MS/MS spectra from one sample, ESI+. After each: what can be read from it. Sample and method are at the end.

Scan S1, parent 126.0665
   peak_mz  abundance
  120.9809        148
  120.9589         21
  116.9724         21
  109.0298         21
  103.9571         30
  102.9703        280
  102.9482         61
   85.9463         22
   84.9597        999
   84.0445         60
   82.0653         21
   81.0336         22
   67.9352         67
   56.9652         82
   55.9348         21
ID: Ion C5H8N3O+, likely [M+H]+ of C5H7N3O; structure open. Much of the strong signal is not assigned to this ion. Retention time: 4 s.

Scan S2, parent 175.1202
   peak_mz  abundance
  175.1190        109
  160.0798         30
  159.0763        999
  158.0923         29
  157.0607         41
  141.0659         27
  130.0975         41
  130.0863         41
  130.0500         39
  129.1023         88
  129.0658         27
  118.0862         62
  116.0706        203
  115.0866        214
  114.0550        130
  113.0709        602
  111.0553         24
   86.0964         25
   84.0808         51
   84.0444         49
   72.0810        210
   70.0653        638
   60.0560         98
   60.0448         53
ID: [M+H]+ of C6H14N4O2, probably Arginine, NC(N)=NCCCC(N)C(=O)O. Estimated probability 0.88. Retention time: 25 s.
Chance of each structure for C6H14N4O2 [M+H]+: Arginine, NC(N)=NCCCC(N)C(=O)O, p=0.88; none of these, p=0.12

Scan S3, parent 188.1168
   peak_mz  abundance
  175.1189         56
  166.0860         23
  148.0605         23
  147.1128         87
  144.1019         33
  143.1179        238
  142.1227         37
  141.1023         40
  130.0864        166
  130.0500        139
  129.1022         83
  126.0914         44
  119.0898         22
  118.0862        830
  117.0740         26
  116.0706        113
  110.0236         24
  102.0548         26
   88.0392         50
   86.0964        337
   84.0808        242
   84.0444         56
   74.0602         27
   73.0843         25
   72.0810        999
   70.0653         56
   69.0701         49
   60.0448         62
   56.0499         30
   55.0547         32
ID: By mass alone: 118.0862 C5H12NO2+, 86.0964 C5H12N+, 72.0810 C4H10N+. Retention time: 26 s.

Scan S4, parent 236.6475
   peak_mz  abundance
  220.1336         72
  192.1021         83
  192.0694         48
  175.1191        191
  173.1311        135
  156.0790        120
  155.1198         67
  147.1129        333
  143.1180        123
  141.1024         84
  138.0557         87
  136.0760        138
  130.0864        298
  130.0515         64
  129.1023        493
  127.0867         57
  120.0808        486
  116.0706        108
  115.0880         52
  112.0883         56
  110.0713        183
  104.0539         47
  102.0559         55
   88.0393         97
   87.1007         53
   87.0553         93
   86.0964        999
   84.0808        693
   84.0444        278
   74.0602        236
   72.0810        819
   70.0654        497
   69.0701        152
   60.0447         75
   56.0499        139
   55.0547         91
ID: Unassigned. Retention time: 35 s.

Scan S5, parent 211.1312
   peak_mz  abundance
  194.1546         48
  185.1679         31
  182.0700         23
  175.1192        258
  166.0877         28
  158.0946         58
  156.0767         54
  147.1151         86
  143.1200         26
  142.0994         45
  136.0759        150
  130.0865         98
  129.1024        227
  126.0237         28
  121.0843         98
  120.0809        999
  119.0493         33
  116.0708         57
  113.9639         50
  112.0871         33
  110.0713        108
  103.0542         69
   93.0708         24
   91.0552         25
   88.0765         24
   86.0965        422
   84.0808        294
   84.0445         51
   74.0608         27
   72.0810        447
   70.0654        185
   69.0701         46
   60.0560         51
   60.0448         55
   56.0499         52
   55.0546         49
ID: By mass alone: 86.0965 C5H12N+, 72.0810 C4H10N+, 60.0448 C2H6NO+. Retention time: 37 s.

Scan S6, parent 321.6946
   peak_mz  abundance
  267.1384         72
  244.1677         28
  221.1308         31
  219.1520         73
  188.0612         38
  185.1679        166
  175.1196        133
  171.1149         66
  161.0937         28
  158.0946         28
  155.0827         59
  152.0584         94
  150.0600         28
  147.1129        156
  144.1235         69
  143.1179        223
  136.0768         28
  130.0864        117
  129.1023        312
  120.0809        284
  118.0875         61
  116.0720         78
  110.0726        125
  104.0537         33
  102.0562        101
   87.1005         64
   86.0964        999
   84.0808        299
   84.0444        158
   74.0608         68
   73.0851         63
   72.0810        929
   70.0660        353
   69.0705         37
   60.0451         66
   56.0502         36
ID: By mass alone: 86.0964 C5H12N+, 72.0810 C4H10N+, 70.0660 C4H8N+. Retention time: 64 s.

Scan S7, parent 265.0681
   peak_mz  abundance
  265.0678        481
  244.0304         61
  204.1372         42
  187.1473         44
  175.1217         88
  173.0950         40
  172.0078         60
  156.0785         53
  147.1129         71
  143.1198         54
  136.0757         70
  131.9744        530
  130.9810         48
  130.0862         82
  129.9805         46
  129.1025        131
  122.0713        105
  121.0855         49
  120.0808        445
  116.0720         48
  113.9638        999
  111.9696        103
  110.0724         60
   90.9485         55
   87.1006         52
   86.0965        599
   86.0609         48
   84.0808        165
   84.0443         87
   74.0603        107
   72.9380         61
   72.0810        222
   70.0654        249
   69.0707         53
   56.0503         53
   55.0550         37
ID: Candidate ion formulas, none certain: C9H17N2O3S2+, score 0.13. By mass alone: 86.0965 C5H12N+, 72.0810 C4H10N+, 70.0654 C4H8N+. Retention time: 85 s.

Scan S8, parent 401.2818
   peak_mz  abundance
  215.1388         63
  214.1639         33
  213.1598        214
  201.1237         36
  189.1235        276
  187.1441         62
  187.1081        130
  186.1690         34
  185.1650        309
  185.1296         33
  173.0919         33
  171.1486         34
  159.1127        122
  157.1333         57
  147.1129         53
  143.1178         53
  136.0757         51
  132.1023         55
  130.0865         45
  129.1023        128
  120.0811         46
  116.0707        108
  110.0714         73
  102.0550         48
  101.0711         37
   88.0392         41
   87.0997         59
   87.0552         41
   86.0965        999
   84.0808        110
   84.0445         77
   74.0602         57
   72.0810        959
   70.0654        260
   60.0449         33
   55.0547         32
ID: Candidate ion formulas, none certain: C21H41N2O3S+, score 0.11; C24H37N2O3+, score 0.08. By mass alone: 86.0965 C5H12N+, 72.0810 C4H10N+, 70.0654 C4H8N+. Retention time: 113 s.

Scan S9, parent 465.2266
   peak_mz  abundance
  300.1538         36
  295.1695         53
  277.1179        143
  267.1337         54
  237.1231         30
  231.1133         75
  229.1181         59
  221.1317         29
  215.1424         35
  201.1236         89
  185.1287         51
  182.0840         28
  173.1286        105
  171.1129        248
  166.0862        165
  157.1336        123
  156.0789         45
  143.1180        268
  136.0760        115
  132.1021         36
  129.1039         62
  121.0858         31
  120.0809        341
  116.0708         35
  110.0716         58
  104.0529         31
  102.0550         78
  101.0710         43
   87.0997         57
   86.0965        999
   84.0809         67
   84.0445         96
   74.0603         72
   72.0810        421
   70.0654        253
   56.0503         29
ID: By mass alone: 120.0809 C8H10N+, 86.0965 C5H12N+, 72.0810 C4H10N+. Retention time: 140 s.

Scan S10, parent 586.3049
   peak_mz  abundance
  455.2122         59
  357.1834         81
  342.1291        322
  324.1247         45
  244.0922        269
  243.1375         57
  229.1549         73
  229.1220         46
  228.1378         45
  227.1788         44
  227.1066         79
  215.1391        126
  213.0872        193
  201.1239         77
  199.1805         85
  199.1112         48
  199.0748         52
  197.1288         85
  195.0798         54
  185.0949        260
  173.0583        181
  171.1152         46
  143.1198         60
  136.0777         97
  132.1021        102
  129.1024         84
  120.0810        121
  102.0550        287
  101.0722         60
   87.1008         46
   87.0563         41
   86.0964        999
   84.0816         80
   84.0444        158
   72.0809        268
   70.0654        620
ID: Peaks explained: 342.1291 C14H20N3O7+, 86.0964 C5H12N+, 70.0654 C4H8N+. [M+H]+ of C26H43N5O10; a weak lead is CCC(C)C(NC(=O)C(CC(=O)O)NC(=O)C(NC(=O)C1CCCN1C(=O)C(N)CCC(=O)O)C(C)CC)C(=O)O or something close to it. Estimated probability 0.52. Retention time: 155 s.

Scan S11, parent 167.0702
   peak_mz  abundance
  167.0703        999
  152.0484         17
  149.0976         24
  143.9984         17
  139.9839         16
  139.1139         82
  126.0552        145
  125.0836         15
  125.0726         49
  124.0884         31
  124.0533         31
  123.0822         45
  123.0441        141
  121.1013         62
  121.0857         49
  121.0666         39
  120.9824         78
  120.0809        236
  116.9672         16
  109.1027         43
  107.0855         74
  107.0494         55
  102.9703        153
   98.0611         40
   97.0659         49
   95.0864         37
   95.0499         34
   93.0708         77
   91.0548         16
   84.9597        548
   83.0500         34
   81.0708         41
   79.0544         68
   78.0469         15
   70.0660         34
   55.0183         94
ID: Neutral losses: C2H4O2 to 107.0494, C2H2O3 to 93.0708. By mass alone: 107.0855 C8H11+, 93.0708 C7H9+, 55.0183 C3H3O+. Retention time: 161 s.

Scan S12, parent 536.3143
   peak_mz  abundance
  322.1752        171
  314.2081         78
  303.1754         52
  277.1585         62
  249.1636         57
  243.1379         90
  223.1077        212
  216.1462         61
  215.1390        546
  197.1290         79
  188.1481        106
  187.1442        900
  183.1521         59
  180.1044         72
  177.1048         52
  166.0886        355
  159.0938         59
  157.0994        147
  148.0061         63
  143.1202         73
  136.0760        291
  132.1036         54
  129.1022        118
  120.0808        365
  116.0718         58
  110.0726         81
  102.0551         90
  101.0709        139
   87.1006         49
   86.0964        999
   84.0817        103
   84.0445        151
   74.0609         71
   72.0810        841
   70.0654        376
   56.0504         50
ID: Candidate ion formulas, none certain: C28H46N3O5S+, score 0.09. By mass alone: 86.0964 C5H12N+, 72.0810 C4H10N+, 70.0654 C4H8N+. Retention time: 164 s.

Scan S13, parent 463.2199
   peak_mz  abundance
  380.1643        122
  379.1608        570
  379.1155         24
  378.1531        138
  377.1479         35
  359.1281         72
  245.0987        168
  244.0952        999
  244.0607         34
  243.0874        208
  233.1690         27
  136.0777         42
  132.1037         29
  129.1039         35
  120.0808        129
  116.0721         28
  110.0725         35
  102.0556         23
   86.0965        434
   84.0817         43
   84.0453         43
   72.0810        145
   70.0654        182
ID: By mass alone: 86.0965 C5H12N+, 72.0810 C4H10N+, 70.0654 C4H8N+. Retention time: 172 s.

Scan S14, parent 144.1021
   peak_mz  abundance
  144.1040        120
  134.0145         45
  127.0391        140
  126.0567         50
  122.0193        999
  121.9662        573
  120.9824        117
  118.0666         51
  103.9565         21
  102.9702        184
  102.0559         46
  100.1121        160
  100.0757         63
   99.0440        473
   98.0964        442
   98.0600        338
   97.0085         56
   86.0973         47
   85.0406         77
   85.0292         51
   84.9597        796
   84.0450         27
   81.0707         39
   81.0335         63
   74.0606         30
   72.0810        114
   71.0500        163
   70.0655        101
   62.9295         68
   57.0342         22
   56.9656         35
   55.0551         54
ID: Main product ions: 99.0440 C5H7O2+, 98.0964 C6H12N+, 98.0600 C5H8NO+, 71.0500 C4H7O+. Composition C7H14NO2+; not identified further. Much of the strong signal is not assigned to this ion. Retention time: 178 s.

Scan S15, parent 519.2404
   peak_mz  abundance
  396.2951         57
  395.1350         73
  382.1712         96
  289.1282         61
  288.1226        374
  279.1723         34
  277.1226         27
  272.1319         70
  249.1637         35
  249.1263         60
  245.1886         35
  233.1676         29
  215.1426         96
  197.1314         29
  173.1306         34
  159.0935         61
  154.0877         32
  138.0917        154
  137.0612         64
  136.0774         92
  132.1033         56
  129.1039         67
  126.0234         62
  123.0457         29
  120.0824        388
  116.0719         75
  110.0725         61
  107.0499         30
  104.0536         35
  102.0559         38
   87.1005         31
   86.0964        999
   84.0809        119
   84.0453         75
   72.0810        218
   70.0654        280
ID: By mass alone: 86.0964 C5H12N+, 72.0810 C4H10N+, 70.0654 C4H8N+. Retention time: 183 s.

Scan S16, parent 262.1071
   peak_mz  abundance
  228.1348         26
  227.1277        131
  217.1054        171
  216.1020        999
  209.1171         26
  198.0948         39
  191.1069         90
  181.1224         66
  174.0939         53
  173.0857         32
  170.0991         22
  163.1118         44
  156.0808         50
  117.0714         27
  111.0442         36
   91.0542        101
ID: Ion C14H16NO4+, likely [M+H]+ of C14H15NO4; structure open. A better scan would help confirm this. Estimated probability 0.87. Retention time: 183 s.

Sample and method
Species: Mus musculus
MS platform: Q-Exactive
Preparation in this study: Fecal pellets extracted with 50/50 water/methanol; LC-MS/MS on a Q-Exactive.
Setting: In chamber
Cage: 1
Extract: 50/50 water/methanol
Dose: 8 weeks
Time: collection 16
Treatment: intermittent hypoxia (IHH)
Genotype: LDLR knockout
Medium: high-fat diet
Material: feces
Latitude and longitude as deposited: 32.84 N, 117.26 W
Study: Mouse Fecal Metabolites
